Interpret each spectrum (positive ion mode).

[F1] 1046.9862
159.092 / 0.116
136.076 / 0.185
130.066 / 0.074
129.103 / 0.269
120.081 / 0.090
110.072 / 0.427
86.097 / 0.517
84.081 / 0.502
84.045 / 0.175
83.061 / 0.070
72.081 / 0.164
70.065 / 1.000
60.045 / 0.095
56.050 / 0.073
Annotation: Fragments with one fitting formula: 159.092 C10H11N2+, 136.076 C8H10NO+, 130.066 C9H8N+, 129.103 C6H13N2O+, 120.081 C8H10N+, 86.097 C5H12N+, 84.081 C5H10N+, 84.045 C4H6NO+, 83.061 C4H7N2+, 72.081 C4H10N+, 70.065 C4H8N+, 60.045 C2H6NO+, 56.050 C3H6N+. Possible markers: 136.076 (tyrosine immonium), 86.097 (leucine or isoleucine immonium), 84.081 (lysine or pipecolate immonium). RT 4.9 min.

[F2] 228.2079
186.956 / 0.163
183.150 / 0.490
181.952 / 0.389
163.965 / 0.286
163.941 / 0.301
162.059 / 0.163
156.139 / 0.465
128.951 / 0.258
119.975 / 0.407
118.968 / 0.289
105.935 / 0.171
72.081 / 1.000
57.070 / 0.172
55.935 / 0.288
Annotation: Composition C12H26N3O+; not identified further. This scan alone may not settle the call. RT 4.9 min.

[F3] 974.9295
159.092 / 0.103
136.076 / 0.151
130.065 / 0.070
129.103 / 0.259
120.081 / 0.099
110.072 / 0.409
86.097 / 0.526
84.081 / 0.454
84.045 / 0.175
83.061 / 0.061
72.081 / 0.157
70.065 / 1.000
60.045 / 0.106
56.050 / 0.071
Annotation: Fragments with one fitting formula: 159.092 C10H11N2+, 136.076 C8H10NO+, 130.065 C9H8N+, 129.103 C6H13N2O+, 120.081 C8H10N+, 86.097 C5H12N+, 84.081 C5H10N+, 84.045 C4H6NO+, 83.061 C4H7N2+, 72.081 C4H10N+, 70.065 C4H8N+, 60.045 C2H6NO+, 56.050 C3H6N+. Possible markers: 136.076 (tyrosine immonium), 86.097 (leucine or isoleucine immonium), 84.081 (lysine or pipecolate immonium). RT 4.9 min.

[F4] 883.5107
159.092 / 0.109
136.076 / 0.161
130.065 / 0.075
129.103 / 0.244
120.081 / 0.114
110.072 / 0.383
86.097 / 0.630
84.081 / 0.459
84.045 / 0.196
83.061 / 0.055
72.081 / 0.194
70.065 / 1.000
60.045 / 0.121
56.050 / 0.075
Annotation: Fragments with one fitting formula: 159.092 C10H11N2+, 136.076 C8H10NO+, 130.065 C9H8N+, 129.103 C6H13N2O+, 120.081 C8H10N+, 86.097 C5H12N+, 84.081 C5H10N+, 84.045 C4H6NO+, 83.061 C4H7N2+, 72.081 C4H10N+, 70.065 C4H8N+, 60.045 C2H6NO+, 56.050 C3H6N+. Possible markers: 136.076 (tyrosine immonium), 86.097 (leucine or isoleucine immonium), 84.081 (lysine or pipecolate immonium). RT 4.9 min.

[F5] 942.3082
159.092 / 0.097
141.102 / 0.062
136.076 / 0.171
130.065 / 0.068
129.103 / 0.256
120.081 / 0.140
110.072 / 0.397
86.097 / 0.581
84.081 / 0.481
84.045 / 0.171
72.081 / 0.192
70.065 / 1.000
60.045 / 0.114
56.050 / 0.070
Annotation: Fragments with one fitting formula: 159.092 C10H11N2+, 136.076 C8H10NO+, 130.065 C9H8N+, 129.103 C6H13N2O+, 120.081 C8H10N+, 110.072 C5H8N3+, 86.097 C5H12N+, 84.081 C5H10N+, 84.045 C4H6NO+, 72.081 C4H10N+, 70.065 C4H8N+, 60.045 C2H6NO+, 56.050 C3H6N+. Possible markers: 136.076 (tyrosine immonium), 110.072 (histidine immonium), 86.097 (leucine or isoleucine immonium). RT 4.9 min.

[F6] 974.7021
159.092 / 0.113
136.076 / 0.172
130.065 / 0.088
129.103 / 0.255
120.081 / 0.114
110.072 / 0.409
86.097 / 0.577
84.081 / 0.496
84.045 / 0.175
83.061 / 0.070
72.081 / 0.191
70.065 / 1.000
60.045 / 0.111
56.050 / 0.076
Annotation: Fragments with one fitting formula: 159.092 C10H11N2+, 136.076 C8H10NO+, 130.065 C9H8N+, 129.103 C6H13N2O+, 120.081 C8H10N+, 110.072 C5H8N3+, 86.097 C5H12N+, 84.081 C5H10N+, 84.045 C4H6NO+, 83.061 C4H7N2+, 72.081 C4H10N+, 70.065 C4H8N+, 60.045 C2H6NO+, 56.050 C3H6N+. Possible markers: 136.076 (tyrosine immonium), 110.072 (histidine immonium), 86.097 (leucine or isoleucine immonium). RT 4.9 min.

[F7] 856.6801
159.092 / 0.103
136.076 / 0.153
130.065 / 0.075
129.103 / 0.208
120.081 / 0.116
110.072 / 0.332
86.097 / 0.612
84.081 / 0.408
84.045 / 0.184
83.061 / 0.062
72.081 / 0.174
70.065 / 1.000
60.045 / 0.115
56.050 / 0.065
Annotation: Fragments with one fitting formula: 159.092 C10H11N2+, 136.076 C8H10NO+, 130.065 C9H8N+, 129.103 C6H13N2O+, 120.081 C8H10N+, 86.097 C5H12N+, 84.081 C5H10N+, 84.045 C4H6NO+, 83.061 C4H7N2+, 72.081 C4H10N+, 70.065 C4H8N+, 60.045 C2H6NO+, 56.050 C3H6N+. Possible markers: 136.076 (tyrosine immonium), 86.097 (leucine or isoleucine immonium), 84.081 (lysine or pipecolate immonium). RT 4.9 min.

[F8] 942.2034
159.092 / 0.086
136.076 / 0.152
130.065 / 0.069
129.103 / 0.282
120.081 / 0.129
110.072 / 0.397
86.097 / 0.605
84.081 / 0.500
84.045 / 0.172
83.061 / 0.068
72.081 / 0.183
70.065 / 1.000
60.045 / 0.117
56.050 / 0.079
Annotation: Fragments with one fitting formula: 159.092 C10H11N2+, 136.076 C8H10NO+, 130.065 C9H8N+, 129.103 C6H13N2O+, 120.081 C8H10N+, 110.072 C5H8N3+, 86.097 C5H12N+, 84.081 C5H10N+, 84.045 C4H6NO+, 83.061 C4H7N2+, 72.081 C4H10N+, 70.065 C4H8N+, 60.045 C2H6NO+, 56.050 C3H6N+. Possible markers: 136.076 (tyrosine immonium), 110.072 (histidine immonium), 86.097 (leucine or isoleucine immonium). RT 4.9 min.

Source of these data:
Mass spectrometer: Q Exactive
Run type: blank
Project: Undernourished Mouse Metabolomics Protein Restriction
